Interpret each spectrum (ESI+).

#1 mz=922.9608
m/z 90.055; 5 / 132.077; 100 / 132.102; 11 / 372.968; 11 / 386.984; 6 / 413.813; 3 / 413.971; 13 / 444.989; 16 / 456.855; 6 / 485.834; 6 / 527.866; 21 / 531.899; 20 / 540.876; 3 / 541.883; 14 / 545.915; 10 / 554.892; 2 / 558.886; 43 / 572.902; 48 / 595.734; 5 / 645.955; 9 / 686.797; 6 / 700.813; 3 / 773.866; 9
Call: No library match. No formula scored well. Fragments with one fitting formula: 132.102 C6H14NO2+, 90.055 C3H8NO2+. RT 2.4 min.

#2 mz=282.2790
m/z 95.085; 8 [C7H11+ (C11H25NO lost)] / 97.065; 3 [C6H9O+ (C12H27N lost)] / 97.101; 13 [C7H13+ (C11H23NO lost)] / 100.075; 6 [C5H10NO+ (C13H26 lost)] / 107.085; 3 [C8H11+ (C10H25NO lost)] / 109.101; 7 [C8H13+ (C10H23NO lost)] / 111.080; 4 [C7H11O+ (C11H25N lost)] / 111.117; 9 [C8H15+ (C10H21NO lost)] / 114.091; 10 [C6H12NO+ (C12H24 lost)] / 121.101; 7 [C9H13+ (C9H23NO lost)] / 123.117; 4 [C9H15+ (C9H21NO lost)] / 125.096; 4 [C8H13O+ (C10H23N lost)] / 125.132; 3 [C9H17+ (C9H19NO lost)] / 128.107; 8 [C7H14NO+ (C11H22 lost)] / 135.117; 11 [C10H15+ (C8H21NO lost)] / 137.132; 2 [C10H17+ (C8H19NO lost)] / 139.112; 5 [C9H15O+ (C9H21N lost)] / 142.123; 6 [C8H16NO+ (C10H20 lost)] / 149.132; 10 [C11H17+ (C7H19NO lost)] / 151.148; 2 [C11H19+ (C7H17NO lost)] / 153.127; 3 [C10H17O+ (C8H19N lost)] / 156.138; 5 [C9H18NO+ (C9H18 lost)] / 163.148; 6 / 165.163; 2 [C12H21+ (C6H15NO lost)] / 167.143; 2 [C11H19O+ (C7H17N lost)] / 170.154; 4 [C10H20NO+ (C8H16 lost)] / 177.164; 5 / 181.158; 2 [C12H21O+ (C6H15N lost)] / 184.169; 4 [C11H22NO+ (C7H14 lost)] / 191.179; 3 / 198.185; 3 [C12H24NO+ (C6H12 lost)] / 212.201; 3 [C13H26NO+ (C5H10 lost)] / 226.217; 3 [C14H28NO+ (C4H8 lost)] / 247.242; 34 [C18H31+ (H2O + NH3 lost)] / 265.252; 30 [C18H33O+ (NH3 lost)] / 282.279; 100 [C18H36NO+ precursor]
Call: Tentatively the lipid FA 18:1 amide (C18H35NO, [M+H]+). (p = 0.61). RT 1.4 min.

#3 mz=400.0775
m/z 92.049; 6 [C6H6N+] / 122.060; 12 / 138.055; 9 / 140.071; 2 / 152.071; 76 / 153.079; 6 / 168.066; 17 / 170.081; 14 / 185.052; 11 [C8H7F2N2O+] / 216.033; 14 / 303.082; 3 / 304.090; 11 [C15H12F2N3O2+ (CH4O3S lost)] / 321.092; 6 / 336.116; 45 [C16H16F2N3O3+ (O2S lost)] / 400.078; 100 [C16H16F2N3O5S+ precursor]
Call: Likely COc1ccnc(CS(=O)(=O)c2nc3ccc(OC(F)F)cc3[nH]2)c1OC (C16H15F2N3O5S, [M+H]+). (p = 0.80). RT 2.4 min.
Chance of each structure for C16H15F2N3O5S [M+H]+: COc1ccnc(CS(=O)(=O)c2nc3ccc(OC(F)F)cc3[nH]2)c1OC (0.80); other (0.20)

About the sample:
Organism: Homo sapiens
Material: plasma
Method: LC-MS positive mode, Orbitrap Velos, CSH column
Extract: modified Folch chloroform/methanol
Study: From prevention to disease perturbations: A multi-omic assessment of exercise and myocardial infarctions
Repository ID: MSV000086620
